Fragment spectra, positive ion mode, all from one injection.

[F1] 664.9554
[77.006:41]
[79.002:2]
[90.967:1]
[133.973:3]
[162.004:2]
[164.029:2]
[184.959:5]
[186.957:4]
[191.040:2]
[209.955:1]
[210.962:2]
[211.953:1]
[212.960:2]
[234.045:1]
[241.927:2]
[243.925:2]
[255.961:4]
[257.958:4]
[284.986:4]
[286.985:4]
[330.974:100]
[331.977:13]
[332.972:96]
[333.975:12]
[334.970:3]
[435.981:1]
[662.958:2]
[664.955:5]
Likely inorganic or metal-containing ion. (p = 0.80). Retention 7.7 min.

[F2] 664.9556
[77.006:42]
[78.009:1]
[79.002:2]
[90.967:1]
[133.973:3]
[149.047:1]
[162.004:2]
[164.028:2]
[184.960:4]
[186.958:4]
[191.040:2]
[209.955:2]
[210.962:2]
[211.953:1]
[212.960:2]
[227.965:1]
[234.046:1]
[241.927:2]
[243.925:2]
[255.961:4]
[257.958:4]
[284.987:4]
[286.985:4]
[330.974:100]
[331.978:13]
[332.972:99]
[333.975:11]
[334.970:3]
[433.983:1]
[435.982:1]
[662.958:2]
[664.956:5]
Likely inorganic or metal-containing ion. (p = 0.80). Retention 7.8 min.

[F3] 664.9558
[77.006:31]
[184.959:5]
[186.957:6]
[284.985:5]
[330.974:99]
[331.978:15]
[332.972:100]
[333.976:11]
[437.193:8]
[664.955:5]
Likely inorganic or metal-containing ion. (p = 0.80). Retention 8.3 min.

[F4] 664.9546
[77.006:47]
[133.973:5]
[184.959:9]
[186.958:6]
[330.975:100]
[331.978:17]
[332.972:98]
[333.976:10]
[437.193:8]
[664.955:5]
Likely inorganic or metal-containing ion. (p = 0.80). Retention 8.3 min.

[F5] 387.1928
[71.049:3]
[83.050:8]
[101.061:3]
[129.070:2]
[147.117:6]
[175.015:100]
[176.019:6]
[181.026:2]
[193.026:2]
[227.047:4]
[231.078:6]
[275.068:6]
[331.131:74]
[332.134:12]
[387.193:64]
Tentative composition C19H32O6P+. (p = 0.66). Retention 8.5 min.
Ranked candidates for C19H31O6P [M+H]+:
  0.18 CC(C)(C)c1ccc(OP2(=O)OCC(CO)(CO)CO2)c(C(C)(C)C)c1 (in silico)
  0.82 something else
Peak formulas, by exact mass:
  387.193 C19H32O6P+ (precursor)
  331.131 C15H24O6P+ (C4H8 lost)
  275.068 C11H16O6P+
  231.078 C10H16O4P+
  227.047 C10H12O4P+
  175.015 C6H8O4P+
  147.117 C11H15+
  83.050 C5H7O+

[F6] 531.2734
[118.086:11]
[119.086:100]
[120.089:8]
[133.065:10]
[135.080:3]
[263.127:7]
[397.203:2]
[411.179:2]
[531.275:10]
By mass alone: 119.086 C9H11+, 118.086 C5H12NO2+. Retention 8.6 min.

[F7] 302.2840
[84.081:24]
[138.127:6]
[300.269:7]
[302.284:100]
Ion C21H36N+, likely [M+H]+ of C21H35N; structure open. (p = 0.71). Retention 8.6 min.
Peak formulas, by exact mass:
  302.284 C21H36N+ (precursor)
  138.127 C9H16N+
  84.081 C5H10N+

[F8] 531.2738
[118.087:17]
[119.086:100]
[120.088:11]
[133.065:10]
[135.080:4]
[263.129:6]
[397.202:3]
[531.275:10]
By mass alone: 119.086 C9H11+, 118.087 C5H12NO2+. Retention 8.6 min.

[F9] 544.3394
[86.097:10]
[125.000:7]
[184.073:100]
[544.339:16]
Tentatively the lipid LPC 20:4 (C28H50NO7P, [M+H]+). (p = 0.53). Retention 9.2 min.
Peak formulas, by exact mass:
  544.339 C28H51NO7P+ (precursor)
  184.073 C5H15NO4P+
  125.000 C2H6O4P+
  86.097 C5H12N+

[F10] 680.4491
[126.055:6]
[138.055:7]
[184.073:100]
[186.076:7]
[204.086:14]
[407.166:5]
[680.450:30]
Likely the lipid PS 28:0 (C34H66NO10P, [M+H]+). (p = 0.80). Retention 12.6 min.
Peak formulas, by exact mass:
  680.450 C34H67NO10P+ (precursor)
  204.086 C8H14NO5+
  184.073 C5H15NO4P+
  138.055 C7H8NO2+
  126.055 C6H8NO2+

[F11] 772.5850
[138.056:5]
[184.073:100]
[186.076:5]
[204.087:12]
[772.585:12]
Ion C43H83NO8P+, likely [M+H]+ of C43H82NO8P; structure open. Likely class: Glycerophospholipids. (p = 0.90). Retention 13.4 min.
Peak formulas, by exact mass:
  772.585 C43H83NO8P+ (precursor)
  204.087 C8H14NO5+
  184.073 C5H15NO4P+
  138.056 C7H8NO2+

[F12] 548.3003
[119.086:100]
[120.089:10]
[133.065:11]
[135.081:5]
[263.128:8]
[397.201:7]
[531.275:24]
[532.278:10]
Ion C33H42NO6+, likely [M+NH4]+ of C33H38O6; structure open. This scan alone may not settle the call. (p = 0.84). Retention 14.8 min.
Peak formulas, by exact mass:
  531.275 C33H39O6+ (NH3 lost)
  397.201 C24H29O5+
  263.128 C15H19O4+
  135.081 C9H11O+
  133.065 C9H9O+
  119.086 C9H11+

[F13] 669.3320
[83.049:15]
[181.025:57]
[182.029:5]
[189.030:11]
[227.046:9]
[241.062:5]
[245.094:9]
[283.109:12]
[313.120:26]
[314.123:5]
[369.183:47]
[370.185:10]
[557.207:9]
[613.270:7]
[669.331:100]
Tentative composition C34H55O9P2+. (p = 0.57). Retention 14.8 min.
Peak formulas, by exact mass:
  669.331 C34H55O9P2+ (precursor)
  613.270 C30H47O9P2+ (C4H8 lost)
  557.207 C26H39O9P2+
  369.183 C19H30O5P+
  313.120 C15H22O5P+
  245.094 C11H18O4P+
  241.062 C11H14O4P+
  227.046 C10H12O4P+
  189.030 C7H10O4P+
  181.025 C5H10O5P+
  83.049 C5H7O+

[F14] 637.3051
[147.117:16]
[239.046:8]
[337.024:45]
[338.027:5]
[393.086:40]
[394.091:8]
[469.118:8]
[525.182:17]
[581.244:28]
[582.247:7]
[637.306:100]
Tentative composition C33H51O8P2+. (p = 0.58). Retention 14.9 min.
Ranked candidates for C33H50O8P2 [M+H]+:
  0.47 CC(C)(C)c1ccc(OP2(=O)OCC3(CO2)COP(=O)(Oc2ccc(C(C)(C)C)cc2C(C)(C)C)OC3)c(C(C)(C)C)c1
  0.53 something else
Peak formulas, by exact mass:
  637.306 C33H51O8P2+ (precursor)
  581.244 C29H43O8P2+ (C4H8 lost)
  525.182 C25H35O8P2+
  469.118 C21H27O8P2+
  393.086 C15H23O8P2+
  147.117 C11H15+

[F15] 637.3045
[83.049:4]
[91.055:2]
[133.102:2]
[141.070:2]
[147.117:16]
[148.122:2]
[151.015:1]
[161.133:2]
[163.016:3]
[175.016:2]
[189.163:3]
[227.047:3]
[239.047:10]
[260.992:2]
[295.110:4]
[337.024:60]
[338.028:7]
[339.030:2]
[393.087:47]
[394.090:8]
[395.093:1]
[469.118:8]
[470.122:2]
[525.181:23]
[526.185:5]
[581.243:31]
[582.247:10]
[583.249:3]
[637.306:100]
Tentative composition C33H51O8P2+. (p = 0.58). Retention 14.9 min.
Peak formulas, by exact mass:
  637.306 C33H51O8P2+ (precursor)
  581.243 C29H43O8P2+ (C4H8 lost)
  525.181 C25H35O8P2+
  469.118 C21H27O8P2+
  393.087 C15H23O8P2+
  239.047 C11H12O4P+
  227.047 C10H12O4P+
  189.163 C14H21+
  163.016 C5H8O4P+
  147.117 C11H15+
  83.049 C5H7O+

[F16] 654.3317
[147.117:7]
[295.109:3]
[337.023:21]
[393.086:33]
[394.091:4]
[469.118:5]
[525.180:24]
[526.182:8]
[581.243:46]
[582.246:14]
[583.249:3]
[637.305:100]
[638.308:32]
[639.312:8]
Tentative composition C33H54NO8P2+. This spectrum alone may not be enough to confirm it. (p = 0.58). Retention 15.0 min.
Ranked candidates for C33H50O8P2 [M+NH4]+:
  0.30 CC(C)(C)c1ccc(OP2(=O)OCC3(CO2)COP(=O)(Oc2ccc(C(C)(C)C)cc2C(C)(C)C)OC3)c(C(C)(C)C)c1
  0.70 something else
Peak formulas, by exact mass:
  637.305 C33H51O8P2+ (NH3 lost)
  581.243 C29H43O8P2+ (C4H11N lost)
  525.180 C25H35O8P2+
  469.118 C21H27O8P2+
  393.086 C15H23O8P2+
  337.023 C11H15O8P2+
  147.117 C11H15+

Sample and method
Species: Aplysinella (sponge)
Preparation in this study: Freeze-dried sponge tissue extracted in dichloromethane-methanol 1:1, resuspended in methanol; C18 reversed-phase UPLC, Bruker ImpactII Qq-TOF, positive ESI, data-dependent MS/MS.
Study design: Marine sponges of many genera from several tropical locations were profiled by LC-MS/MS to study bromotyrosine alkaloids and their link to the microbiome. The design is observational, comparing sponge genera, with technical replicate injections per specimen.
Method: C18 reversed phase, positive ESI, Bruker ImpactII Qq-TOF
Setting: Guam
Material: frozen sponge tissue
Extract: dichloromethane-methanol (1:1)
Data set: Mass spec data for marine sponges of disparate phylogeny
